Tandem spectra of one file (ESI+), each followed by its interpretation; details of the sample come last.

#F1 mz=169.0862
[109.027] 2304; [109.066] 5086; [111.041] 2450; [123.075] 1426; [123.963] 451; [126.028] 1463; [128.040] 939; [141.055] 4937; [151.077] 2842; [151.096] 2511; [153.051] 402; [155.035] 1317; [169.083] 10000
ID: Losses from the precursor: H2O to 151.077, C2H4 to 141.055. It comes off at 2.0 min.

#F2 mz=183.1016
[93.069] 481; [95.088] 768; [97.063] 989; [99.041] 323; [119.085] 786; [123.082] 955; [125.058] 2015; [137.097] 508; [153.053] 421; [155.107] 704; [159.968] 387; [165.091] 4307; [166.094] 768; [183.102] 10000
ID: Ion C10H15O3+, likely [M+H]+ of C10H14O3; structure open. A better scan would help confirm this. It comes off at 2.0 min.
Peak formulas, by exact mass: m/z 93.069 C7H9+ loss of C3H6O3 | m/z 119.085 C9H11+ loss of CH2O2 + H2O | m/z 155.107 C9H15O2+ loss of CO | m/z 165.091 C10H13O2+ loss of H2O | m/z 183.102 C10H15O3+ precursor

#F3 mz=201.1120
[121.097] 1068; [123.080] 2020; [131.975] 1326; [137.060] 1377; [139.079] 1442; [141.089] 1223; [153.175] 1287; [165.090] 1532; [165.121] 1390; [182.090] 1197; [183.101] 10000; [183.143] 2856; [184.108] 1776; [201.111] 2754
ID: Ion C10H17O4+, likely [M+H]+ of C10H16O4; structure open. It comes off at 1.9 min.
Peak formulas, by exact mass: m/z 123.080 C8H11O+ loss of C2H6O3 | m/z 137.060 C8H9O2+ loss of C2H8O2 | m/z 165.090 C10H13O2+ loss of 2 H2O | m/z 183.101 C10H15O3+ loss of H2O | m/z 201.111 C10H17O4+ precursor
Candidates for C10H16O4 [M+H]+, with the chance of each: CCCCC1OC(O)C2CC(=O)OC12, p=10% | other, p=90%

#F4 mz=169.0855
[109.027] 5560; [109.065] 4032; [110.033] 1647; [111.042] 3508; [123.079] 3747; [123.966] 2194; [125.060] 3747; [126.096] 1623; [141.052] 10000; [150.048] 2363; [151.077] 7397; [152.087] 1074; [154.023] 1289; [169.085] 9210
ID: Composition C9H13O3+; not identified further. A better scan would help confirm this. It comes off at 2.0 min.

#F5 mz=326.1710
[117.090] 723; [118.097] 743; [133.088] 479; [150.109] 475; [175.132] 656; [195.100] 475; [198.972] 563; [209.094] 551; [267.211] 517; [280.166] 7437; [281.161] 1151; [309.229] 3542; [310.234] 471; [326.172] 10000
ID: Ion C15H24N3O5+, likely [M+H]+ of C15H23N3O5; structure open. Likely class: Carboxylic acids and derivatives. A better scan would help confirm this. It comes off at 2.1 min.
Peak formulas, by exact mass: m/z 117.090 C6H13O2+ | m/z 118.097 C4H12N3O+ | m/z 280.166 C14H22N3O3+ loss of CH2O2 | m/z 326.172 C15H24N3O5+ precursor
Candidates for C15H23N3O5 [M+H]+, with the chance of each: O=C(O)CCCCCCCC(=O)NC(Cc1cnc[nH]1)C(=O)O (in silico), p=14% | other, p=86%

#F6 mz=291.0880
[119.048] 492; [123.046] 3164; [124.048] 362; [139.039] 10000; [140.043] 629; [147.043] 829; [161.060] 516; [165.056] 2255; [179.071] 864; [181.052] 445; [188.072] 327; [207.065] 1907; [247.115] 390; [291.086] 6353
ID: Composition C15H15O6+; not identified further. A better scan would help confirm this. It comes off at 1.8 min.
Peak formulas, by exact mass: m/z 119.048 C8H7O+ | m/z 139.039 C7H7O3+ | m/z 161.060 C10H9O2+ | m/z 179.071 C10H11O3+ | m/z 207.065 C11H11O4+ loss of C4H4O2 | m/z 291.086 C15H15O6+ precursor

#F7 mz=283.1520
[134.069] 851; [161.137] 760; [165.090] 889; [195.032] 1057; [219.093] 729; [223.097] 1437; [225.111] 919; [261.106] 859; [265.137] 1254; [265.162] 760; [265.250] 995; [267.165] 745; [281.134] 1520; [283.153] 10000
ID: Best ion formula, uncertain: C15H23O5+. A better scan would help confirm this. It comes off at 1.9 min.

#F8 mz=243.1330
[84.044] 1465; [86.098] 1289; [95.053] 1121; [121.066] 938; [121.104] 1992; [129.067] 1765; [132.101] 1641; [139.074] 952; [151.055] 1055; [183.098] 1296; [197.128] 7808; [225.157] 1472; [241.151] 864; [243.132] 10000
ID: Ion C11H19N2O4+, likely [M+H]+ of C11H18N2O4; structure open. It comes off at 2.3 min.
Peak formulas, by exact mass: m/z 84.044 C4H6NO+ | m/z 129.067 C5H9N2O2+ | m/z 132.101 C6H14NO2+ | m/z 139.074 C8H11O2+ | m/z 197.128 C10H17N2O2+ loss of CH2O2 | m/z 243.132 C11H19N2O4+ precursor
Candidates for C11H18N2O4 [M+H]+, with the chance of each: Pyroglutamylleucine, CC(C)CC(NC(=O)C1CCC(=O)N1)C(=O)O, p=38% | PyroglutamylIsoleucine, CCC(C)C(NC(=O)C1CCC(=O)N1)C(=O)O, p=21% | 2-[(5-oxopyrrolidine-2-carbonyl)amino]hexanoic acid, CCCCC(NC(=O)C1CCC(=O)N1)C(=O)O, p=8% | other, p=33%

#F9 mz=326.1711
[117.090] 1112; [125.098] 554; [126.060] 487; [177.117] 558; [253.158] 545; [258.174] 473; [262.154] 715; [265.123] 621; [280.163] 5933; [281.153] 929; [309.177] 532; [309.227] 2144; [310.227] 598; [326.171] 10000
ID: Ion C15H24N3O5+, likely [M+H]+ of C15H23N3O5; structure open. A better scan would help confirm this. It comes off at 2.2 min.
Peak formulas, by exact mass: m/z 117.090 C6H13O2+ | m/z 262.154 C14H20N3O2+ loss of CH2O2 + H2O | m/z 280.163 C14H22N3O3+ loss of CH2O2 | m/z 326.171 C15H24N3O5+ precursor
Candidates for C15H23N3O5 [M+H]+, with the chance of each: O=C(O)CCCCCCCC(=O)NC(Cc1cnc[nH]1)C(=O)O (in silico), p=14% | other, p=86%

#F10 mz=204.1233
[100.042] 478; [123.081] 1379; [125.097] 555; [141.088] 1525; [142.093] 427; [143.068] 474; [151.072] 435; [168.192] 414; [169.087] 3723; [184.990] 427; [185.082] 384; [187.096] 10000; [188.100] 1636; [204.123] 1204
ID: Ion C9H18NO4+, likely [M+NH4]+ of C9H14O4; structure open. A better scan would help confirm this. It comes off at 2.4 min.
Peak formulas, by exact mass: m/z 123.081 C8H11O+ loss of CH7NO3 | m/z 125.097 C8H13O+ loss of CH5NO3 | m/z 169.087 C9H13O3+ loss of H2O + NH3 | m/z 187.096 C9H15O4+ loss of NH3 | m/z 204.123 C9H18NO4+ precursor

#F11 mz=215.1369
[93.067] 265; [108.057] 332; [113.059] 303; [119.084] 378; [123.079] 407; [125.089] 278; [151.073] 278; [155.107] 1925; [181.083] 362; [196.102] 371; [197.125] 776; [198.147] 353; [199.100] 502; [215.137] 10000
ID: Losses from the precursor: H2O to 197.125. It comes off at 2.3 min.

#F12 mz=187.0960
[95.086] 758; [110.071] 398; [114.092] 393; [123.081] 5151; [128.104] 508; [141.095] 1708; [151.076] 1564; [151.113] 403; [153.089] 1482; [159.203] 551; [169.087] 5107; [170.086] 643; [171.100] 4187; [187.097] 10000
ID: Ion C9H15O4+, likely [M+H]+ of C9H14O4; structure open. A better scan would help confirm this. It comes off at 2.4 min.
Peak formulas, by exact mass: m/z 95.086 C7H11+ loss of C2H4O4 | m/z 123.081 C8H11O+ loss of CH2O2 + H2O | m/z 151.076 C9H11O2+ loss of 2 H2O | m/z 169.087 C9H13O3+ loss of H2O | m/z 187.097 C9H15O4+ precursor

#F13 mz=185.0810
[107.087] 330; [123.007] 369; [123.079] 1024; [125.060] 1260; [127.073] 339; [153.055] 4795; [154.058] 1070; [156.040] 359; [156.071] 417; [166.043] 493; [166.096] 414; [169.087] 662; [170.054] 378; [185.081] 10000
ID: Ion C9H13O4+, likely [M+H]+ of C9H12O4; structure open. A better scan would help confirm this. It comes off at 2.2 min.
Peak formulas, by exact mass: m/z 125.060 C7H9O2+ loss of C2H4O2 | m/z 153.055 C8H9O3+ loss of CH4O | m/z 185.081 C9H13O4+ precursor
Candidates for C9H12O4 [M+H]+, with the chance of each: 3,4,5-Trimethoxyphenol, COc1cc(O)cc(OC)c1OC, p=32% | 2,4,5-trimethoxyphenol, COc1cc(OC)c(OC)cc1O, p=5% | nigrosporione A, COC1=CC(=O)C2(C)COC(O)C12, p=5% | 2,3,5-trimethoxyphenol, COc1cc(O)c(OC)c(OC)c1, p=4% | other, p=54%

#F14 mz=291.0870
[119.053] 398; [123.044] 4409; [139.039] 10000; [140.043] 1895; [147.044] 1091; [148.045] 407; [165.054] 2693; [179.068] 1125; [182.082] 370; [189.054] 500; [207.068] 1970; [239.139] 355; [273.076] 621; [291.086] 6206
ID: Likely epicatechin, Oc1cc(O)c2c(c1)OC(c1ccc(O)c(O)c1)C(O)C2 (C15H14O6, [M+H]+). Likely class: Flavonoids. It comes off at 1.8 min.
Peak formulas, by exact mass: m/z 123.044 C7H7O2+ | m/z 139.039 C7H7O3+ | m/z 147.044 C9H7O2+ | m/z 165.054 C9H9O3+ | m/z 189.054 C11H9O3+ | m/z 273.076 C15H13O5+ loss of H2O | m/z 291.086 C15H15O6+ precursor
Candidates for C15H14O6 [M+H]+, with the chance of each: epicatechin, Oc1cc(O)c2c(c1)OC(c1ccc(O)c(O)c1)C(O)C2, p=81% | other, p=19%

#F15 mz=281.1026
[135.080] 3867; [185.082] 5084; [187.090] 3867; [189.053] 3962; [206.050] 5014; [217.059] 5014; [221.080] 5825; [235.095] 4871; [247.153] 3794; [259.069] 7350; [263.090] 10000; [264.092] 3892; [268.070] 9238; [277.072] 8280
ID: Composition C14H17O6+; not identified further. A better scan would help confirm this. It comes off at 2.3 min.

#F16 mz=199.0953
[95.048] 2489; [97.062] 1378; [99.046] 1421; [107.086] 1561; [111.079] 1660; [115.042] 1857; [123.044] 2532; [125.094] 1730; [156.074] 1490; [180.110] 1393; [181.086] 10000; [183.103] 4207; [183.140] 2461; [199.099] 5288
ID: Losses from the precursor: H2O to 181.086, C2H2O3 to 125.094. Small ions: 107.086 C8H11+. It comes off at 2.0 min.

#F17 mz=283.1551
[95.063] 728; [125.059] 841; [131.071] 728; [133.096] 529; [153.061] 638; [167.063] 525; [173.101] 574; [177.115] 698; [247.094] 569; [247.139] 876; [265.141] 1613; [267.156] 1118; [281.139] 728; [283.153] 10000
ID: Best ion formula, uncertain: C15H23O5+. A better scan would help confirm this. It comes off at 2.2 min.

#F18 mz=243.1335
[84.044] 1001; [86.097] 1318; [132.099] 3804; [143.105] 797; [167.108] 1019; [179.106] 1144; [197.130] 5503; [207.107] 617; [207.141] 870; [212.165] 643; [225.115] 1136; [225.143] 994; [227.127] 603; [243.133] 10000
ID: Ion C11H19N2O4+, likely [M+H]+ of C11H18N2O4; structure open. It comes off at 2.4 min.

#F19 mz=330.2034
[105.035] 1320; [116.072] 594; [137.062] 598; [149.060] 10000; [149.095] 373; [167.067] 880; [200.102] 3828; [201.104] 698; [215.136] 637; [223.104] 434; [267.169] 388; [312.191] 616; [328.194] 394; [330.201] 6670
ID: Best ion formula, uncertain: C18H29NNaO3+. It comes off at 2.3 min.
Peak formulas, by exact mass: m/z 149.060 C9H9O2+ | m/z 167.067 C7H12NaO3+ | m/z 312.191 C18H27NNaO2+ loss of H2O | m/z 330.201 C18H29NNaO3+ precursor
Candidates for C18H29NO3 [M+Na]+, with the chance of each: Dihydrocapsaicin, COc1cc(CNC(=O)CCCCCCC(C)C)ccc1O, p=7% | n-vanillyldecanamide, CCCCCCCCCC(=O)NCc1ccc(O)c(OC)c1, p=4% | other, p=89%

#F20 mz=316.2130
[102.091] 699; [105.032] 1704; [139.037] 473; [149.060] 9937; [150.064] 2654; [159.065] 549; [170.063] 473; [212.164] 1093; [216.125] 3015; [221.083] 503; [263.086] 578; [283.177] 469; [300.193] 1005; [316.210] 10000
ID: [M+H]+ of C16H29NO5; a weak lead is COC(=O)CCC(=O)OCCN1C(C)(C)CC(O)CC1(C)C or something close to it. A better scan would help confirm this. It comes off at 2.0 min.
Peak formulas, by exact mass: m/z 102.091 C5H12NO+ | m/z 105.032 C7H5O+ | m/z 149.060 C9H9O2+ | m/z 159.065 C7H11O4+ | m/z 212.164 C12H22NO2+ | m/z 316.210 C16H30NO5+ precursor
Candidates for C16H29NO5 [M+H]+, with the chance of each: COC(=O)CCC(=O)OCCN1C(C)(C)CC(O)CC1(C)C, p=33% | C=C(CC(=O)OC)OOCCN1C(C)(C)CC(O)CC1(C)C, p=6% | COC(=O)CCC(=O)OCCN1C(C)(C)CCC(O)C1(C)C, p=4% | other, p=57%

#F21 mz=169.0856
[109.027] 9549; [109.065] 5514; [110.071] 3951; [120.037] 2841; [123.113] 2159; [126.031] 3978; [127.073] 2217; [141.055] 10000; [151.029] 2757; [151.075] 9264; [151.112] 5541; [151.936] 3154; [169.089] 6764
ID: Ion C9H13O3+, likely [M+H]+ of C9H12O3; structure open. It comes off at 2.0 min.

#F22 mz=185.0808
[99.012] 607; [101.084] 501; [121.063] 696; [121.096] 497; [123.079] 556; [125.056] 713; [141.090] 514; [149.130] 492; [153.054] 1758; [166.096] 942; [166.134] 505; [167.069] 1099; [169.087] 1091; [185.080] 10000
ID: Composition C9H13O4+; not identified further. A better scan would help confirm this. It comes off at 2.1 min.

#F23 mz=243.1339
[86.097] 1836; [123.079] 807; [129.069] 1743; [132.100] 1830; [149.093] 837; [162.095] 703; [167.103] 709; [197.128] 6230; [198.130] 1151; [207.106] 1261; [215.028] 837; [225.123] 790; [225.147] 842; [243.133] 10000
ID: Ion C11H19N2O4+, likely [M+H]+ of C11H18N2O4; structure open. It comes off at 2.2 min.
Peak formulas, by exact mass: m/z 86.097 C5H12N+ | m/z 129.069 C10H9+ | m/z 149.093 C5H13N2O3+ loss of C6H6O | m/z 167.103 C5H15N2O4+ loss of C6H4 | m/z 197.128 C10H17N2O2+ loss of CH2O2 | m/z 225.123 C11H17N2O3+ loss of H2O | m/z 243.133 C11H19N2O4+ precursor
Candidates for C11H18N2O4 [M+H]+, with the chance of each: Pyroglutamylleucine, CC(C)CC(NC(=O)C1CCC(=O)N1)C(=O)O, p=38% | PyroglutamylIsoleucine, CCC(C)C(NC(=O)C1CCC(=O)N1)C(=O)O, p=15% | 2-[(5-oxopyrrolidine-2-carbonyl)amino]hexanoic acid, CCCCC(NC(=O)C1CCC(=O)N1)C(=O)O, p=5% | other, p=42%

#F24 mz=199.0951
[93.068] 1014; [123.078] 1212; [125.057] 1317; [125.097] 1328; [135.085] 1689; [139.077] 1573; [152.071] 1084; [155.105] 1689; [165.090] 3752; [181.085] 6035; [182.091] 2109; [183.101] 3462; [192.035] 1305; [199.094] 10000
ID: Losses from the precursor: H2O to 181.085, CO2 to 155.105. It comes off at 2.0 min.

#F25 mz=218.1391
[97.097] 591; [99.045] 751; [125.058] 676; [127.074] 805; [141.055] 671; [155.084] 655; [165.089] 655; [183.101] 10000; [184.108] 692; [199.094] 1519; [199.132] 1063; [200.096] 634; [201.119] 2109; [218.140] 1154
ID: Best ion formula, uncertain: C10H20NO4+. It comes off at 2.0 min.
Peak formulas, by exact mass: m/z 99.045 C5H7O2+ | m/z 127.074 C7H11O2+ loss of C3H9NO2 | m/z 141.055 C7H9O3+ loss of C3H11NO | m/z 183.101 C10H15O3+ loss of H2O + NH3 | m/z 218.140 C10H20NO4+ precursor

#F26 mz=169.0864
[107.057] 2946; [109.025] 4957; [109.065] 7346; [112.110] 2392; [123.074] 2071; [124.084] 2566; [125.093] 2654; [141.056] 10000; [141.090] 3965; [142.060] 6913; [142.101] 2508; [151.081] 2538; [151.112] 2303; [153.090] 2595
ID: Ion C9H13O3+, likely [M+H]+ of C9H12O3; structure open. It comes off at 2.1 min.

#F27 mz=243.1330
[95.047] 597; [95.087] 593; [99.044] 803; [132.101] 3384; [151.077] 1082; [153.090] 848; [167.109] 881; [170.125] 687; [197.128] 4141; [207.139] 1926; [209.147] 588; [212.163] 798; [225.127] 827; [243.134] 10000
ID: Best ion formula, uncertain: C11H19N2O4+. It comes off at 2.4 min.

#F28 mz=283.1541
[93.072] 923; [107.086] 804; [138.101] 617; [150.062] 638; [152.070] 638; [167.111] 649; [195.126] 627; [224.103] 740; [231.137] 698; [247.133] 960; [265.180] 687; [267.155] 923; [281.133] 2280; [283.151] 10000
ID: Losses from the precursor: 2 H2O to 247.133. Small ions: 107.086 C8H11+. It comes off at 2.4 min.

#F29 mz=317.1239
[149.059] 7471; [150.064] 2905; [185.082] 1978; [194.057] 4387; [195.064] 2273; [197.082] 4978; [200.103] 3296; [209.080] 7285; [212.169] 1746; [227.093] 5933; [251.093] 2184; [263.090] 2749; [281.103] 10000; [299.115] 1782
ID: Ion C14H21O8+, likely [M+H]+ of C14H20O8; structure open. It comes off at 2.1 min.
Peak formulas, by exact mass: m/z 149.059 C9H9O2+ | m/z 194.057 C10H10O4+• | m/z 195.064 C10H11O4+ | m/z 197.082 C10H13O4+ | m/z 209.080 C11H13O4+ | m/z 227.093 C11H15O5+ loss of C3H6O3 | m/z 251.093 C13H15O5+ loss of CH6O3 | m/z 263.090 C14H15O5+ loss of 3 H2O | m/z 281.103 C14H17O6+ loss of 2 H2O

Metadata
Source given for the study: Homo sapiens
Instrument: maXis
Preparation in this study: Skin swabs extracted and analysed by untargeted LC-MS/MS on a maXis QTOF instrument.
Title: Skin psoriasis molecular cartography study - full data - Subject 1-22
